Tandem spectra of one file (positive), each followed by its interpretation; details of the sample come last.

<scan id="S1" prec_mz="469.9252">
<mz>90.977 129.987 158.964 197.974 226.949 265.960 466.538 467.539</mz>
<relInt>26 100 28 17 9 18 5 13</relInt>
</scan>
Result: Likely inorganic or metal-containing ion. Estimated probability 0.80. RT 11.9 min.

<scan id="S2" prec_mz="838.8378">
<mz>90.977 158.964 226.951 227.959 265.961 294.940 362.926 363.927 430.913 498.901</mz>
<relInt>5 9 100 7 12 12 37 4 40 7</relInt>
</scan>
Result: Reads as salt cluster ion (C12H8O20F6Na11+). Estimated probability 0.89. RT 12.0 min.

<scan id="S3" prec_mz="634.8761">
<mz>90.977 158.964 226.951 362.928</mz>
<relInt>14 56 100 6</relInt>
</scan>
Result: Likely inorganic or metal-containing ion. Estimated probability 0.80. RT 12.0 min.

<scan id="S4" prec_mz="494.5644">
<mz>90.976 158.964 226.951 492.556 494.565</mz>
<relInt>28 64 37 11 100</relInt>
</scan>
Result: Likely inorganic or metal-containing ion. This scan alone may not settle the call. Estimated probability 0.53. RT 12.0 min.

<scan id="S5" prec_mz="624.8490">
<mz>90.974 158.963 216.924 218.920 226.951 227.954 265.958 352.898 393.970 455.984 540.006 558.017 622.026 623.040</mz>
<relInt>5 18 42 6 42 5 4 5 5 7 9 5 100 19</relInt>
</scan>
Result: Likely inorganic or metal-containing ion. This scan alone may not settle the call. Estimated probability 0.78. RT 12.1 min.

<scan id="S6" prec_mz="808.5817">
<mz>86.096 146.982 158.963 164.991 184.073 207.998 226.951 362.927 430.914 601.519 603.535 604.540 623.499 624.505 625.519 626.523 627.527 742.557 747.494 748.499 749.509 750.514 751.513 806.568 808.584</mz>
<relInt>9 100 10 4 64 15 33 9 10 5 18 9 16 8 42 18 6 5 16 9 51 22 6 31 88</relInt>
<ion>"C5H12N+" "" "" "" "" "" "" "" "" "C39H69O4+" "C39H71O4+" "" "C34H72O7P+ (loss of C12H11NO)" "" "" "" "" "" "" "" "C43H74O8P+ (loss of C3H9N)" "" "" "" "C46H83NO8P+ (precursor)"</ion>
</scan>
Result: Best ion formula, uncertain: C46H83NO8P+. This scan alone may not settle the call. Estimated probability 0.75. RT 12.2 min.

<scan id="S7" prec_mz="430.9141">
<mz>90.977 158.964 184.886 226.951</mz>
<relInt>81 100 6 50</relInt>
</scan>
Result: Reads as salt cluster ion (C6H6O12Na7+). Estimated probability 0.84. RT 12.2 min.

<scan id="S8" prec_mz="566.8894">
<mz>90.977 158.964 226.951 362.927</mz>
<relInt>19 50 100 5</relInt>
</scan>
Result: Likely inorganic or metal-containing ion. Estimated probability 0.80. RT 12.2 min.

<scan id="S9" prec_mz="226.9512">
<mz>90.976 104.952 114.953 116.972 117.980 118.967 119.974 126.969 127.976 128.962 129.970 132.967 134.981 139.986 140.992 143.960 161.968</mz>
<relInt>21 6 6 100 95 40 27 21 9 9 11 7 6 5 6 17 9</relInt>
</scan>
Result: Likely inorganic or metal-containing ion. Estimated probability 0.80. RT 12.2 min.

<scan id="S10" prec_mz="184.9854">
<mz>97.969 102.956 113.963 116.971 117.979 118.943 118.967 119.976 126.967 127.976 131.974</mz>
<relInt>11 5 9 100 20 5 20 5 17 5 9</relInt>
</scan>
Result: Likely inorganic or metal-containing ion. Estimated probability 0.80. RT 12.3 min.

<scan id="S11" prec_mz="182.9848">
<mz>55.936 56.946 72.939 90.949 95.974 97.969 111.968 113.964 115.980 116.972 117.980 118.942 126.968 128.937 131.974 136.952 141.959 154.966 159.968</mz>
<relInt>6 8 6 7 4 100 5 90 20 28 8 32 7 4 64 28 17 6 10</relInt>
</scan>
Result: Likely inorganic or metal-containing ion. Estimated probability 0.80. RT 12.4 min.

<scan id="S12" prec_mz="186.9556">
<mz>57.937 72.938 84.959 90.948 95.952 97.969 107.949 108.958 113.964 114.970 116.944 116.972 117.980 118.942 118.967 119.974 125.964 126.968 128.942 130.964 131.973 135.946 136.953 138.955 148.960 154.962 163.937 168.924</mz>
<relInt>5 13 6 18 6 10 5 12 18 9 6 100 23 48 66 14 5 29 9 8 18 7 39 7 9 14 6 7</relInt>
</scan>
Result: Likely inorganic or metal-containing ion. Estimated probability 0.80. RT 12.4 min.

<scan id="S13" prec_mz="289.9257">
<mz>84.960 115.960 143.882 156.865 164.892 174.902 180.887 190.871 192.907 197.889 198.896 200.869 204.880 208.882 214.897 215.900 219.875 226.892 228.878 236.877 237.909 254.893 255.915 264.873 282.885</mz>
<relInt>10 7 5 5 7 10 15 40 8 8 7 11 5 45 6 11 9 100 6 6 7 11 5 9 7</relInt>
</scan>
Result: Likely inorganic or metal-containing ion. Estimated probability 0.80. RT 12.4 min.

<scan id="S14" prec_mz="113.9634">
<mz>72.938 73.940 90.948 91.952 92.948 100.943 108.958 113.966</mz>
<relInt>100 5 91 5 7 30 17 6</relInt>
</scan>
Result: Likely inorganic or metal-containing ion. Estimated probability 0.80. RT 12.5 min.

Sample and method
Species: Mus musculus
MS platform: impact
Preparation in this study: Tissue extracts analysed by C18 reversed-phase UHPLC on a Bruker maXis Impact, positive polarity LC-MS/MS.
Material: cervix
Method: C18 RP-UHPLC positive maXis Impact
Repository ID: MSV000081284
